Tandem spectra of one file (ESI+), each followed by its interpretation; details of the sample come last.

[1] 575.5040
intense (> 30 %) at m/z 575.5031 [precursor] / 95.0856 [C7H11+] / 81.0700 [C6H9+] / 109.1014 [C8H13+].
moderate (10–30 %) at m/z 83.0864 [C6H11+] / 85.1022 [C6H13+] / 123.1180 / 93.0708 [C7H9+] / 107.0868 / 97.1019 [C7H13+].
Assignment: C37H67O4+; most likely C37H68O5 as [M+H-H2O]+. No structure assigned. Class: Glycerolipids. This scan alone may not settle the call. Confidence 0.89. Eluted at 233 s.

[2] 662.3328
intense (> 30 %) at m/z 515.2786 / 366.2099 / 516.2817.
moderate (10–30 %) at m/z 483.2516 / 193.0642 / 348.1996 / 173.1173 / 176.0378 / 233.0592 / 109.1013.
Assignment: By mass alone: 173.1173 C9H17O3+, 109.1013 C8H13+. Formula: undetermined. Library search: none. Eluted at 233 s.

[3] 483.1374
intense (> 30 %) at m/z 127.0390 [C6H7O3+] / 85.0286 [C4H5O2+] / 103.0389 [C4H7O3+] / 145.0497 [C6H9O4+] / 141.0200.
moderate (10–30 %) at m/z 109.0285 [C6H5O2+] / 97.0286 [C5H5O2+] / 99.0442 [C5H7O2+] / 163.0625.
faint (≤ 10 %) at m/z 159.0309.
Assignment: Best ion formula, uncertain: C18H27O15+. Confidence 0.75. Eluted at 234 s.

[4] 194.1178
intense (> 30 %) at m/z 194.1176 [precursor] / 135.0441 [C8H7O2+ loss of C3H9N].
moderate (10–30 %) at m/z 178.0499 / 150.0550 [C8H8NO2+ loss of C3H8] / 113.9638.
faint (≤ 10 %) at m/z 131.9743 / 136.0474 / 161.0598 / 177.0546 / 107.0491 [C7H7O+ loss of C4H9NO].
Assignment: C11H16NO2+; most likely C11H15NO2 as [M+H]+. No structure assigned. Confidence 0.73. Eluted at 236 s.

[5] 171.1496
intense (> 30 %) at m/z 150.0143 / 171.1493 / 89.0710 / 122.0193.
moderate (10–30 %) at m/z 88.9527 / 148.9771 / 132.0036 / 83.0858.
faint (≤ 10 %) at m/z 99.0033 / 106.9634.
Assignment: Best ion formula, uncertain: C9H19N2O+. This spectrum alone may not be enough to confirm it. Some main peaks are unassigned, so the spectrum may be mixed. Eluted at 237 s.

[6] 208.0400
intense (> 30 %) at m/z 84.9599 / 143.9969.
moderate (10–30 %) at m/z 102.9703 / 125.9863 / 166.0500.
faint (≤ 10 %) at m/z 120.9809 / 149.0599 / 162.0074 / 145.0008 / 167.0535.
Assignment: Likely calcium adduct ion: CaC7H10N3O2+. Confidence 0.80. Eluted at 238 s.

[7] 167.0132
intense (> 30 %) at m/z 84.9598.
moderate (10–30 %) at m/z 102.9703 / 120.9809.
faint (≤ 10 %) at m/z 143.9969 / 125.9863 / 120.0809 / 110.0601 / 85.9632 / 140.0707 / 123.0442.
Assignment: Likely inorganic or metal-containing ion. Confidence 0.80. Eluted at 238 s.

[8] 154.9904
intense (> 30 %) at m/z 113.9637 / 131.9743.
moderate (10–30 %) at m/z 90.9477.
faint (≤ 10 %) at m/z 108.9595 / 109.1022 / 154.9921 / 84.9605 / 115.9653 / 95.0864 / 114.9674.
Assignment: Likely inorganic or metal-containing ion. Confidence 0.80. Eluted at 239 s.

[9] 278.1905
intense (> 30 %) at m/z 278.1900 [precursor] / 238.1437 / 233.1325 [C18H17+ loss of C2H7N] / 91.0542 [C7H7+] / 178.1227.
moderate (10–30 %) at m/z 117.0699 [C9H9+] / 105.0699 [C8H9+] / 149.0255 / 191.0853 [C15H11+ loss of C5H13N] / 80.9480.
Assignment: The ion is C20H24N+. Class: Dibenzocycloheptenes. Confidence 1.00. Eluted at 239 s.

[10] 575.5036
intense (> 30 %) at m/z 95.0856 [C7H11+] / 81.0700 [C6H9+] / 575.5031 [precursor] / 109.1011 [C8H13+] / 123.1169 [C9H15+].
moderate (10–30 %) at m/z 83.0863 [C6H11+] / 85.1020 [C6H13+] / 93.0707 [C7H9+] / 447.3567 / 239.2413.
Assignment: C37H67O4+; most likely C37H68O5 as [M+H-H2O]+. No structure assigned. Class: Glycerolipids. This scan alone may not settle the call. Confidence 0.89. Eluted at 239 s.

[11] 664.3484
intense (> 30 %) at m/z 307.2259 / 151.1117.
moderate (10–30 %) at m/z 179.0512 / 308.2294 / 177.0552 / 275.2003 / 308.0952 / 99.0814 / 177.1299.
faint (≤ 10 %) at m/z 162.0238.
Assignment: By mass alone: 151.1117 C10H15O+. Formula: undetermined. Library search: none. Eluted at 240 s.

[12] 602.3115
intense (> 30 %) at m/z 455.2574 [C23H39N2O5S+] / 242.1208 [C12H20NO2S+] / 456.2605.
moderate (10–30 %) at m/z 344.1400 [C15H24N2O5S+•] / 352.2304 [C20H34NO2S+] / 95.0855 [C7H11+] / 224.1104 [C12H18NOS+] / 81.0700 [C6H9+].
faint (≤ 10 %) at m/z 277.2153 / 457.2586.
Assignment: Best ion formula, uncertain: C28H48N3O9S+. Class: Carboxylic acids and derivatives. Another ion of the same compound would help confirm this. Confidence 0.77. Eluted at 241 s.

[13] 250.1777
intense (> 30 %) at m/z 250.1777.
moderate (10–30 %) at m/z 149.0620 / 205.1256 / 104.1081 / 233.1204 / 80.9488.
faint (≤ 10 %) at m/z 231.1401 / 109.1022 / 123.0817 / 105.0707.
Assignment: The ion is C13H25NNaO2+. Another ion of the same compound would help confirm this. Eluted at 242 s.

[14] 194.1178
intense (> 30 %) at m/z 194.1176 [precursor] / 135.0441 [C8H7O2+ loss of C3H9N].
moderate (10–30 %) at m/z 178.0499 / 113.9637 / 150.0550 [C8H8NO2+ loss of C3H8].
faint (≤ 10 %) at m/z 131.9743 / 136.0474 / 161.0601 / 107.0490 [C7H7O+ loss of C4H9NO] / 133.0649 [C9H9O+ loss of C2H7NO].
Assignment: C11H16NO2+; most likely C11H15NO2 as [M+H]+. No structure assigned. Confidence 0.73. Eluted at 242 s.

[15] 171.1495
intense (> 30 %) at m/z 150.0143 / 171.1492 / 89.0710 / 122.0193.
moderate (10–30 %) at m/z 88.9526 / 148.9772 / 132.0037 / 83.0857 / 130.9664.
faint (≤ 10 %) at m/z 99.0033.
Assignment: Best ion formula, uncertain: C9H19N2O+. This spectrum alone may not be enough to confirm it. Some main peaks are unassigned, so the spectrum may be mixed. Eluted at 243 s.

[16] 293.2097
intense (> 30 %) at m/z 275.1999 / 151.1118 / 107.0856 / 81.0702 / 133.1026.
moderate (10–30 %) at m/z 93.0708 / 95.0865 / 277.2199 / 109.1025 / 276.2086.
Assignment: Precursor loses H2O to 275.1999. By mass alone: 151.1118 C10H15O+, 107.0856 C8H11+, 81.0702 C6H9+. Formula: undetermined. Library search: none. Eluted at 243 s.

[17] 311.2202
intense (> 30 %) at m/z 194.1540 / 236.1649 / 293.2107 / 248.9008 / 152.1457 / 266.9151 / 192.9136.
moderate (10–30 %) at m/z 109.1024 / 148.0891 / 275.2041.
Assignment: Best ion formula, uncertain: C18H31O4+. This scan alone may not settle the call. Some main peaks are unassigned, so the spectrum may be mixed. Eluted at 243 s.

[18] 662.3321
intense (> 30 %) at m/z 307.2264 [C19H31O3+] / 515.2792 [C25H43N2O7S+] / 151.1118 [C10H15O+].
moderate (10–30 %) at m/z 299.1427 / 233.0587 / 516.2808 / 179.0483 / 497.2682 [C25H41N2O6S+] / 573.2809 / 109.1022 [C8H13+].
Assignment: Best ion formula, uncertain: C30H52N3O11S+. This scan alone may not settle the call. Confidence 0.74. Eluted at 244 s.

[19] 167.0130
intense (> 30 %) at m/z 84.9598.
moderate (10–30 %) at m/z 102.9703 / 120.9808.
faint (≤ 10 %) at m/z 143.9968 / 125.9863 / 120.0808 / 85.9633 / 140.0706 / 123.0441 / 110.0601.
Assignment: Likely inorganic or metal-containing ion. Confidence 0.80. Eluted at 244 s.

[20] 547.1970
intense (> 30 %) at m/z 147.0441 [C9H7O2+] / 383.1492 [C22H23O6+].
moderate (10–30 %) at m/z 119.0492 [C8H7O+] / 384.1522 / 148.0472.
faint (≤ 10 %) at m/z 368.1256 / 107.0491 [C7H7O+] / 167.0708 [C9H11O3+] / 231.1019 [C14H15O3+] / 229.0894.
Assignment: C31H31O9+; most likely C31H30O9 as [M+H]+. No structure assigned. Confidence 0.74. Eluted at 245 s.

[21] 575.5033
intense (> 30 %) at m/z 575.5034 [precursor] / 95.0855 [C7H11+] / 81.0701 [C6H9+] / 109.1013 [C8H13+] / 123.1170 [C9H15+].
moderate (10–30 %) at m/z 83.0858 [C6H11+] / 85.1014 [C6H13+] / 93.0709 [C7H9+] / 177.0569 / 147.0459.
Assignment: C37H67O4+; most likely C37H68O5 as [M+H-H2O]+. No structure assigned. Class: Glycerolipids. This scan alone may not settle the call. Confidence 0.89. Eluted at 245 s.

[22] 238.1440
intense (> 30 %) at m/z 178.1227 [C11H16NO+ loss of C2H4O2] / 238.1437 [precursor].
moderate (10–30 %) at m/z 179.1263.
faint (≤ 10 %) at m/z 109.0649 [C7H9O+] / 136.1122 / 137.0961 / 123.0804 / 109.1012 / 119.0858 / 105.0334.
Assignment: C13H20NO3+; most likely C13H19NO3 as [M+H]+. No structure assigned. Confidence 0.77. Eluted at 247 s.

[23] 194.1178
intense (> 30 %) at m/z 194.1176 [precursor] / 135.0440 [C8H7O2+ loss of C3H9N].
moderate (10–30 %) at m/z 178.0499 / 150.0550 [C8H8NO2+ loss of C3H8] / 113.9637.
faint (≤ 10 %) at m/z 131.9743 / 136.0475 / 107.0490 [C7H7O+ loss of C4H9NO] / 161.0599 / 105.0698 [C8H9+ loss of C3H7NO2].
Assignment: C11H16NO2+; most likely C11H15NO2 as [M+H]+. No structure assigned. Confidence 0.73. Eluted at 248 s.

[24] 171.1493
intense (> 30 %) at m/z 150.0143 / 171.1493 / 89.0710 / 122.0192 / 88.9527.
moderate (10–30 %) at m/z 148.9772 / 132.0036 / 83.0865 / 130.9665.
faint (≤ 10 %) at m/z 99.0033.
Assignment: Best ion formula, uncertain: C9H19N2O+. Possibly formed in the source. Some main peaks are unassigned, so the spectrum may be mixed. Eluted at 249 s.

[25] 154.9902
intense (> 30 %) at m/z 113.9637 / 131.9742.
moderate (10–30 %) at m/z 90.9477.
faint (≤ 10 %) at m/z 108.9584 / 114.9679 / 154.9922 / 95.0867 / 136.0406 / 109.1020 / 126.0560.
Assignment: Likely inorganic or metal-containing ion. Confidence 0.80. Eluted at 249 s.

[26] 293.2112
intense (> 30 %) at m/z 151.1118 [C10H15O+] / 293.2155 / 275.2001 [C18H27O2+ loss of H2O].
moderate (10–30 %) at m/z 95.0856 [C7H11+] / 81.0708 [C6H9+] / 99.0806 [C6H11O+] / 109.1024 / 93.0709 [C7H9+] / 137.0980 / 91.0552 [C7H7+].
Assignment: C18H29O3+; most likely C18H28O3 as [M+H]+. No structure assigned. This scan alone may not settle the call. Confidence 0.73. Eluted at 252 s.

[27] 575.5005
intense (> 30 %) at m/z 575.5041 [precursor] / 81.0701 [C6H9+] / 95.0856 [C7H11+] / 109.1013 [C8H13+] / 83.0857 [C6H11+].
moderate (10–30 %) at m/z 85.1020 [C6H13+] / 97.1022 [C7H13+] / 123.1181 / 93.0709 / 505.3457.
Assignment: Best ion formula, uncertain: C37H67O4+. This spectrum alone may not be enough to confirm it. Confidence 0.65. Eluted at 252 s.

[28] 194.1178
intense (> 30 %) at m/z 194.1176 [precursor] / 135.0440 [C8H7O2+ loss of C3H9N].
moderate (10–30 %) at m/z 178.0499 / 150.0550 [C8H8NO2+ loss of C3H8] / 113.9637.
faint (≤ 10 %) at m/z 131.9743 / 136.0475 / 107.0491 [C7H7O+ loss of C4H9NO] / 161.0596 / 133.0648 [C9H9O+ loss of C2H7NO].
Assignment: C11H16NO2+; most likely C11H15NO2 as [M+H]+. No structure assigned. Confidence 0.73. Eluted at 254 s.

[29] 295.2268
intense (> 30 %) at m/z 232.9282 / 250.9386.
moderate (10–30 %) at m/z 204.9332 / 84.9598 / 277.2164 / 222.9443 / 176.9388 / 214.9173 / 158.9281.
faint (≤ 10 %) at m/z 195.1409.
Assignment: The ion is C18H31O3+. This scan alone may not settle the call. Some main peaks are unassigned, so the spectrum may be mixed. Eluted at 254 s.

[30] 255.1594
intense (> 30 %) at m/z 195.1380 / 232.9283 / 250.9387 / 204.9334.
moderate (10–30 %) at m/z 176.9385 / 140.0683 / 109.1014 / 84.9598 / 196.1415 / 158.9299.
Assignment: Best ion formula, uncertain: C14H23O4+. Some main peaks are unassigned, so the spectrum may be mixed. Eluted at 255 s.

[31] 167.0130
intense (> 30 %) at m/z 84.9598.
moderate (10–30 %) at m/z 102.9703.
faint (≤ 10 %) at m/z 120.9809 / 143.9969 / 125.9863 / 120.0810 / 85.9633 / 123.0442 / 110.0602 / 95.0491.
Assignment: Likely inorganic or metal-containing ion. Confidence 0.80. Eluted at 257 s.

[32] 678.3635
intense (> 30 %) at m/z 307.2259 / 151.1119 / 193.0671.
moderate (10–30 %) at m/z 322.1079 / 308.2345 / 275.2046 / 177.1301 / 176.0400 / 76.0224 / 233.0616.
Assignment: By mass alone: 151.1119 C10H15O+. Formula: undetermined. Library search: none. Eluted at 258 s.

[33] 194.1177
intense (> 30 %) at m/z 194.1176 [precursor] / 135.0441 [C8H7O2+ loss of C3H9N].
moderate (10–30 %) at m/z 178.0500 / 161.0598 / 150.0551 [C8H8NO2+ loss of C3H8] / 113.9637 / 133.0649 [C9H9O+ loss of C2H7NO].
faint (≤ 10 %) at m/z 105.0699 [C8H9+ loss of C3H7NO2] / 131.9743 / 162.0632.
Assignment: C11H16NO2+; most likely C11H15NO2 as [M+H]+. No structure assigned. Confidence 0.71. Eluted at 260 s.

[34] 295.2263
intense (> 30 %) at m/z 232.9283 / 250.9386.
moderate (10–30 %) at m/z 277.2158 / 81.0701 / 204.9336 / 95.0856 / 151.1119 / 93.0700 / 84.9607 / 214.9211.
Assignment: Best ion formula, uncertain: C18H31O3+. Some main peaks are unassigned, so the spectrum may be mixed. Eluted at 260 s.

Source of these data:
Organism: Zea mays
Acquired on: Q-Exactive
Preparation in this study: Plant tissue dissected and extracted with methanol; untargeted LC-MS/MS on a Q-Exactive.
Extract: methanol
Material: corn plant tissue
Treatment: untreated control
Project: Corn-Bacillus Interaction V
